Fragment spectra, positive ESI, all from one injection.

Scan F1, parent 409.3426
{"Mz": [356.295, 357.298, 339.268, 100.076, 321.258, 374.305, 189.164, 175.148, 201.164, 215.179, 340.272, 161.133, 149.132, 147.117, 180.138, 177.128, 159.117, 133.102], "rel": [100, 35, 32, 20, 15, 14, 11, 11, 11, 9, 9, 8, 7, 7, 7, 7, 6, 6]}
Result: Tentatively CC(CCC(N)=O)C1CCC2C3C(O)CC4CC(O)CCC4(C)C3CCC12C or a related isomer (C24H41NO3, [M+NH4]+). Class: Steroids and steroid derivatives. Observed at 4.4 min.
Structure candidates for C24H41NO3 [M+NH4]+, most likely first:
CC(CCC(N)=O)C1CCC2C3C(O)CC4CC(O)CCC4(C)C3CCC12C (0.41)
CC(CCC(N)=O)C1CCC2C3CC(O)C4CC(O)CCC4(C)C3CCC12C (in silico) (0.05)
CC(CCC(N)=O)C1CCC2C3CCC4CC(O)CCC4(C)C3CC(O)C12C (0.04)
something else (0.50)
Annotated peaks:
100.076 C5H10NO+
133.102 C10H13+
147.117 C11H15+
149.132 C11H17+
159.117 C12H15+
161.133 C12H17+
175.148 C13H19+
177.128 C12H17O+
180.138 C11H18NO+
189.164 C14H21+
201.164 C15H21+
215.179 C16H23+
356.295 C24H38NO+
374.305 C24H40NO2+

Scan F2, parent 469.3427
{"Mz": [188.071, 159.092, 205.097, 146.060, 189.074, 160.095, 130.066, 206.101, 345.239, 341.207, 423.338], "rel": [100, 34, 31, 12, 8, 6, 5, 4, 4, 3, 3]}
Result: A weak lead: FA 18:1 amide of tryptophan, C29H44N2O3, [M+H]+. Observed at 5.9 min.
Annotated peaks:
130.066 C9H8N+
146.060 C9H8NO+
159.092 C10H11N2+
188.071 C11H10NO2+
205.097 C11H13N2O2+

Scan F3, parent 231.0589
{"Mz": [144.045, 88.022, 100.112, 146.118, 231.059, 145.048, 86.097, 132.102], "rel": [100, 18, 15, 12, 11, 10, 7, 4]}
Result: Ion formula probably C12H11N2OS+. This spectrum alone may not be enough to confirm it. Observed at 4.0 min.
Structure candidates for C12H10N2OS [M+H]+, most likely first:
3-(4,5-dihydro-1,3-thiazole-2-carbonyl)-1H-indole, O=C(C1=NCCS1)c1c[nH]c2ccccc12 (0.40)
something else (0.60)
Annotated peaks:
88.022 C3H6NS+
144.045 C9H6NO+
231.059 C12H11N2OS+ precursor

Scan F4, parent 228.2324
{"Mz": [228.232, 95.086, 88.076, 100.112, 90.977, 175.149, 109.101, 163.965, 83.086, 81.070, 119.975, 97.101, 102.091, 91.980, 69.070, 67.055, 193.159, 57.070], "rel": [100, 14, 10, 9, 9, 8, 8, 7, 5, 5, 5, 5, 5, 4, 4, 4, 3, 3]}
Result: Tentatively Tetradecanamide, CCCCCCCCCCCCCC(N)=O or a related isomer (C14H29NO, [M+H]+). Observed at 5.9 min.
Structure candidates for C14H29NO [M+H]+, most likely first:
Tetradecanamide, CCCCCCCCCCCCCC(N)=O (0.62)
something else (0.38)
Annotated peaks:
57.070 C4H9+
67.055 C5H7+
69.070 C5H9+
81.070 C6H9+
83.086 C6H11+
88.076 C4H10NO+
95.086 C7H11+
97.101 C7H13+
100.112 C6H14N+
102.091 C5H12NO+
109.101 C8H13+
228.232 C14H30NO+ precursor

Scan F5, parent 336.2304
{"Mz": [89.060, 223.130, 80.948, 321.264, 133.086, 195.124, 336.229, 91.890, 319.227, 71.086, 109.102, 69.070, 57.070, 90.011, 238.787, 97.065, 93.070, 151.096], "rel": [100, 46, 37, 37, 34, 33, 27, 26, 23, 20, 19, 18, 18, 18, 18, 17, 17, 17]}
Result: Composition C18H35KNO2+; not identified further. This ion alone may not settle the call. Observed at 5.1 min.

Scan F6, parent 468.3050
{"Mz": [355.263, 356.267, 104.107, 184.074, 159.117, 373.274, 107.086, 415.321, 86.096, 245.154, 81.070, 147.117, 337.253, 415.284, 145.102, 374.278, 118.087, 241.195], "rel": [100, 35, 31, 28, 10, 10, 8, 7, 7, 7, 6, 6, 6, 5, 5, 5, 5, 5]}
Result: Small ions: 159.117 C12H15+, 147.117 C11H15+, 145.102 C11H13+, 118.087 C5H12NO2+, 107.086 C8H11+, 104.107 C5H14NO+, 86.096 C5H12N+, 81.070 C6H9+. Often a marker: 104.107 (choline); isomers are possible. No confident formula. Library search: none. Observed at 4.8 min.

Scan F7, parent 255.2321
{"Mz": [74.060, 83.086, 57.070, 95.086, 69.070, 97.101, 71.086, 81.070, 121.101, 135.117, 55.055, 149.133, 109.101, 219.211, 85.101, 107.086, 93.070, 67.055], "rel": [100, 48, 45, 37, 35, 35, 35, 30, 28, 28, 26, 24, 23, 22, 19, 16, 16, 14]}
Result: Composition C16H31O2+; not identified further. Class: Fatty Acyls. Observed at 5.4 min.
Annotated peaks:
55.055 C4H7+
57.070 C4H9+
67.055 C5H7+
69.070 C5H9+
71.086 C5H11+
81.070 C6H9+
83.086 C6H11+
85.101 C6H13+
93.070 C7H9+
95.086 C7H11+
97.101 C7H13+
107.086 C8H11+
109.101 C8H13+
121.101 C9H13+
135.117 C10H15+
219.211 C16H27+

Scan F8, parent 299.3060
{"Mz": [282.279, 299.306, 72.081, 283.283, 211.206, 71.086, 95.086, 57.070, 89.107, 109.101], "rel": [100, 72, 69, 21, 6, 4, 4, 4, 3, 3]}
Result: Likely formula C18H38N2O ([M+H]+, ion C18H39N2O+). Class: Fatty Acyls. Observed at 4.5 min.
Structure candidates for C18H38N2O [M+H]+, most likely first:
N-(4-aminobutyl)tetradecanamide, CCCCCCCCCCCCCC(=O)NCCCCN (0.30)
something else (0.70)
Annotated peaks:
57.070 C4H9+
71.086 C5H11+
72.081 C4H10N+
95.086 C7H11+
211.206 C14H27O+
282.279 C18H36NO+
299.306 C18H39N2O+ precursor

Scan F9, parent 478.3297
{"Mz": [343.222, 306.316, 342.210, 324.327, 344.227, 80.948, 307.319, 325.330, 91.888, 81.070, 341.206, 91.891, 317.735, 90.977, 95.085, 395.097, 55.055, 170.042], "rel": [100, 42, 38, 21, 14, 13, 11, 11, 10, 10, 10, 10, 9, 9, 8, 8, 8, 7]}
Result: Ion formula probably C24H49NO6P+. This spectrum alone may not be enough to confirm it. Observed at 5.8 min.

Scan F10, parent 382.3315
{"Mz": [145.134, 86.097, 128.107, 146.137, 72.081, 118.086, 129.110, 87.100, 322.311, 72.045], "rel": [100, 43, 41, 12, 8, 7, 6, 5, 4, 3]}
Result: Ion formula probably C23H44NO3+. This scan alone may not settle the call. Observed at 5.8 min.

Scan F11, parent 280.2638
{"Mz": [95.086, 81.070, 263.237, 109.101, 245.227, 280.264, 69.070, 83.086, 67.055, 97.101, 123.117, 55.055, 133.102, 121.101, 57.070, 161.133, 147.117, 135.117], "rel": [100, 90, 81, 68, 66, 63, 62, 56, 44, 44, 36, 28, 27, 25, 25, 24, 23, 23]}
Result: Composition C18H34NO+; not identified further. Class: Fatty Acyls. Observed at 5.1 min.
Annotated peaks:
55.055 C4H7+
57.070 C4H9+
67.055 C5H7+
69.070 C5H9+
81.070 C6H9+
83.086 C6H11+
95.086 C7H11+
97.101 C7H13+
109.101 C8H13+
121.101 C9H13+
123.117 C9H15+
133.102 C10H13+
135.117 C10H15+
147.117 C11H15+
245.227 C18H29+
263.237 C18H31O+
280.264 C18H34NO+ precursor

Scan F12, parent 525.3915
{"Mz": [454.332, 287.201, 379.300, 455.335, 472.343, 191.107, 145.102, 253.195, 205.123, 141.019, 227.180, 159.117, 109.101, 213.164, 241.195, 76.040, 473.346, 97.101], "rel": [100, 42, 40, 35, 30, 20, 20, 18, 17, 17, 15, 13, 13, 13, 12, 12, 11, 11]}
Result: Likely formula C29H49NO6 ([M+NH4]+, ion C29H53N2O6+). Class: Steroids and steroid derivatives. Observed at 4.5 min.
Structure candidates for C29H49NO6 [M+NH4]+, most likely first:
CC(CCCC(C)C1CCC2C3C(O)CC4CC(O)CCC4(C)C3CC(O)C12C)C(=O)NCC(=O)O (in silico) (0.13)
something else (0.87)
Annotated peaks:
76.040 C2H6NO2+
97.101 C7H13+
109.101 C8H13+
141.019 C6H5O4+
145.102 C11H13+
159.117 C12H15+
191.107 C12H15O2+
205.123 C13H17O2+
213.164 C16H21+
227.180 C17H23+
241.195 C18H25+
253.195 C19H25+
287.201 C19H27O2+
379.300 C27H39O+
454.332 C29H44NO3+
472.343 C29H46NO4+

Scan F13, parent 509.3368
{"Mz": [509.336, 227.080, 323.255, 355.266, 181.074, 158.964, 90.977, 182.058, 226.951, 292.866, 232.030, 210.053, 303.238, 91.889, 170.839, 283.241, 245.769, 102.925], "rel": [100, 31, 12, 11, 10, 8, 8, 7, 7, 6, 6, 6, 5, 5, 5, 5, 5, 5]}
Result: Composition C29H46N2NaO4+; not identified further. This ion alone may not settle the call. Observed at 5.9 min.

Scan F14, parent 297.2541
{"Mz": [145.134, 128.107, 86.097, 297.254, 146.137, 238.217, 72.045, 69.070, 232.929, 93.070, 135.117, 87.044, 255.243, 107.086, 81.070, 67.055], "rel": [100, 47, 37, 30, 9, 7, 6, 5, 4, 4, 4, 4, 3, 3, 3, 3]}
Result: Likely formula C17H32N2O2 ([M+H]+, ion C17H33N2O2+). Observed at 4.2 min.
Structure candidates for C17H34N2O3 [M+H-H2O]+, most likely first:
CCCCCCCC(O)CC(=O)NCCCCCNC(C)=O (in silico) (0.09)
something else (0.91)
Annotated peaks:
69.070 C5H9+
72.045 C3H6NO+
86.097 C5H12N+
128.107 C7H14NO+
145.134 C7H17N2O+
238.217 C15H28NO+
297.254 C17H33N2O2+ precursor

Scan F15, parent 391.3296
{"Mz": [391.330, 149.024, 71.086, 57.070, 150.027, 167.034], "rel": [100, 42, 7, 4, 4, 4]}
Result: Ion formula probably C22H44N2NaO2+. This ion alone may not settle the call. Observed at 4.2 min.

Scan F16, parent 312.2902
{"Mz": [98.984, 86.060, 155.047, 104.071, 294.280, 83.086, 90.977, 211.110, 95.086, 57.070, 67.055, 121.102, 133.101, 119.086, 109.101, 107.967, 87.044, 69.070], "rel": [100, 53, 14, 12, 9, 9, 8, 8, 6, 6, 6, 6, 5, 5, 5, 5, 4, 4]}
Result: Ion formula probably C19H38NO2+. Much of the strong signal is not assigned to this ion. Observed at 5.3 min.

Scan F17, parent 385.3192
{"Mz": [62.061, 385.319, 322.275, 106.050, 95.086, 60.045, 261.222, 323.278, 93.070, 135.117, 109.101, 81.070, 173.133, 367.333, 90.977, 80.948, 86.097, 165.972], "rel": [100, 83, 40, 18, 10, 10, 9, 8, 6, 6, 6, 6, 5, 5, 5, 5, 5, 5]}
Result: Ion formula probably C20H41N4O3+. This scan alone may not settle the call. Observed at 4.7 min.
Annotated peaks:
60.045 C2H6NO+
62.061 C2H8NO+
81.070 C6H9+
86.097 C5H12N+
93.070 C7H9+
95.086 C7H11+
106.050 C3H8NO3+
109.101 C8H13+
135.117 C10H15+
173.133 C13H17+
261.222 C18H29O+
385.319 C20H41N4O3+ precursor

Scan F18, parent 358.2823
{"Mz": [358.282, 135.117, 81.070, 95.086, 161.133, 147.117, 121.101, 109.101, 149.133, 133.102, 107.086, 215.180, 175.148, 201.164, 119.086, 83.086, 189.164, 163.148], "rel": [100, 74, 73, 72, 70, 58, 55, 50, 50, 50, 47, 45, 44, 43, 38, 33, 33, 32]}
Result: Small ions: 163.148 C12H19+, 161.133 C12H17+, 149.133 C11H17+, 147.117 C11H15+, 135.117 C10H15+, 133.102 C10H13+, 121.101 C9H13+, 119.086 C9H11+, 109.101 C8H13+, 107.086 C8H11+, 95.086 C7H11+, 83.086 C6H11+, 81.070 C6H9+. No confident formula. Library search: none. Observed at 4.9 min.

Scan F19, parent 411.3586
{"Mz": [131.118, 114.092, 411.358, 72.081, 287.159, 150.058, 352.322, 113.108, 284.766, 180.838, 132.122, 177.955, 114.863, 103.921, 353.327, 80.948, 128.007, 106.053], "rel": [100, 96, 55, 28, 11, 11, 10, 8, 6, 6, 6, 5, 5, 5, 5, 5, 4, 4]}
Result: Likely formula C24H46N2O3 ([M+H]+, ion C24H47N2O3+). Observed at 5.4 min.
Annotated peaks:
72.081 C4H10N+
113.108 C6H13N2+
114.092 C6H12NO+
131.118 C6H15N2O+
352.322 C22H42NO2+
411.358 C24H47N2O3+ precursor

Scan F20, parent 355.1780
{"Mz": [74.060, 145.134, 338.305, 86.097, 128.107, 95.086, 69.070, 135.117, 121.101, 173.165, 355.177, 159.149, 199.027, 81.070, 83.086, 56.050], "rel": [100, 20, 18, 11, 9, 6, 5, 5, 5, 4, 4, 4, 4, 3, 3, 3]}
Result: Small ions: 145.134 C7H17N2O+, 128.107 C7H14NO+, 95.086 C7H11+, 86.097 C5H12N+, 74.060 C3H8NO+. Ranked ion formulas (unconfirmed): C17H28N2O4P+ 0.16. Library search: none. Observed at 5.6 min.

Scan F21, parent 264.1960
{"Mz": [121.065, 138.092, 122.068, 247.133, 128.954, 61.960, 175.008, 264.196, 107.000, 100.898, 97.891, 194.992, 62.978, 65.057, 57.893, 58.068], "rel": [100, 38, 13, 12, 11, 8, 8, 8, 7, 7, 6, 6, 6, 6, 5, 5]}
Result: [M+H]+ of C16H25NO2; best candidate, uncertain: N-[2-(4-hydroxyphenyl)ethyl]octanamide, CCCCCCCC(=O)NCCc1ccc(O)cc1. This scan alone may not settle the call. Observed at 4.4 min.
Structure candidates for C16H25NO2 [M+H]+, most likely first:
N-[2-(4-hydroxyphenyl)ethyl]octanamide, CCCCCCCC(=O)NCCc1ccc(O)cc1 (0.56)
something else (0.44)
Annotated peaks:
121.065 C8H9O+
138.092 C8H12NO+
264.196 C16H26NO2+ precursor

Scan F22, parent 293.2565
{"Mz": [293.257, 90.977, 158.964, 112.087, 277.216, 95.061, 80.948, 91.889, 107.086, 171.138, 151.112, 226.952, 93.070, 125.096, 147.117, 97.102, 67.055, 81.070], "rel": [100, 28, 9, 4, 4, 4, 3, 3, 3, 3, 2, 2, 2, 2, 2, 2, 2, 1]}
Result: Composition C16H34N2NaO+; not identified further. This ion alone may not settle the call. Observed at 4.1 min.

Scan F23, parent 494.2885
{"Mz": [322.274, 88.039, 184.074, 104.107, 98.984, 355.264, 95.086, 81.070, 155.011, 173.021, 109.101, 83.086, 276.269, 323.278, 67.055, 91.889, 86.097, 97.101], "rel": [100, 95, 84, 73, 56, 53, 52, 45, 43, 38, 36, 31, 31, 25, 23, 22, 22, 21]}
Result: A weak lead: LPS O-17:2, C23H44NO8P, [M+H]+. Observed at 5.4 min.
Annotated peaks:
67.055 C5H7+
81.070 C6H9+
83.086 C6H11+
86.097 C5H12N+
88.039 C3H6NO2+
95.086 C7H11+
97.101 C7H13+
98.984 H4O4P+
104.107 C5H14NO+
109.101 C8H13+
155.011 C3H8O5P+
173.021 C3H10O6P+
184.074 C5H15NO4P+
276.269 C19H34N+
322.274 C20H36NO2+

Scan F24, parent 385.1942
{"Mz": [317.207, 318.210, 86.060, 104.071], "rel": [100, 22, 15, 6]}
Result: Small ions: 104.071 C4H10NO2+, 86.060 C4H8NO+. No confident formula. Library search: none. Observed at 5.3 min.

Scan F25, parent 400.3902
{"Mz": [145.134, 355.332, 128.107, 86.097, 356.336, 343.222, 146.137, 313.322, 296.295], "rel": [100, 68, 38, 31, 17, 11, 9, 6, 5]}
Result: Ion formula probably C23H50N3O2+. Observed at 5.7 min.
Annotated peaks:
86.097 C5H12N+
128.107 C7H14NO+
145.134 C7H17N2O+
296.295 C19H38NO+
313.322 C19H41N2O+
355.332 C21H43N2O2+

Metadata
Organism or sample type: Homo sapiens
MS platform: Q Exactive
Preparation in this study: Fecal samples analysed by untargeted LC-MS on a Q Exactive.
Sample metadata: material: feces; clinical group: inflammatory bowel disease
Study: IBD Stool Samples Metabolomics
